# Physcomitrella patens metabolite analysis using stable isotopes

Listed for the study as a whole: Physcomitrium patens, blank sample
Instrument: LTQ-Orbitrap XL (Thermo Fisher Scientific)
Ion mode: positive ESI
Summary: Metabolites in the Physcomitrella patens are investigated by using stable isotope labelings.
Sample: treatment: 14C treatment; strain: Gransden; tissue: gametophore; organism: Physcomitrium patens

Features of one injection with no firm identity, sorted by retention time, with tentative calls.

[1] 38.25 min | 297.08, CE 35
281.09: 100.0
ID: Reads as siloxane background ion. A better scan would help confirm this.

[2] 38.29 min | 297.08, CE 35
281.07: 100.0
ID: Reads as siloxane background ion. A better scan would help confirm this.

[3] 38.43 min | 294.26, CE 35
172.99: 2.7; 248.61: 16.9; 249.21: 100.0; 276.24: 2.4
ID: Ion formula probably C15H36NO4+. The call may need more than this one scan.

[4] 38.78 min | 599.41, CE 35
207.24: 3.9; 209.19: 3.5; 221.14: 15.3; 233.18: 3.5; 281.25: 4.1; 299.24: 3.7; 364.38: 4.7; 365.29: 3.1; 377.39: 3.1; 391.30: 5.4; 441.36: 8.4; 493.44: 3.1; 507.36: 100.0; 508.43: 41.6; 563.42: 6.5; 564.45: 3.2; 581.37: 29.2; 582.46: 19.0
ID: Ion formula probably C40H55O4+. The call may need more than this one scan.

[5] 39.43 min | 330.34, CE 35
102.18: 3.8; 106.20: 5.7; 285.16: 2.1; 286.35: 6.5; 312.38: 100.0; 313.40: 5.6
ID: Ion formula probably C20H44NO2+. The call may need more than this one scan.

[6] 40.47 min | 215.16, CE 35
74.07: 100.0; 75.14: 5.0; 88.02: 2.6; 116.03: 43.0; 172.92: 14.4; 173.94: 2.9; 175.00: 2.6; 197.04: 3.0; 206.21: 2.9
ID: Ion formula probably C11H23N2S+. The call may need more than this one scan.

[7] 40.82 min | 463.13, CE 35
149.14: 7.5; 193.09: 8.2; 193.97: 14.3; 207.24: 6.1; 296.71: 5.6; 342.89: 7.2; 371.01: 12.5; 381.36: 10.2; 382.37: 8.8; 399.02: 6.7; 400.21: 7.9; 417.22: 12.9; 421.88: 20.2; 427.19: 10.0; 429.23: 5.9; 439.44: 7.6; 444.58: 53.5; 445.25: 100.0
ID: Ion formula probably C23H22F3N2O3S+. The call may need more than this one scan.

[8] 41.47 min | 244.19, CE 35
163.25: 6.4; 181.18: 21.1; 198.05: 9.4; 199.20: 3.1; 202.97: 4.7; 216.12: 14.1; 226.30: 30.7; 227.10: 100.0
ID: Ion formula probably C13H26NO3+. The call may need more than this one scan.
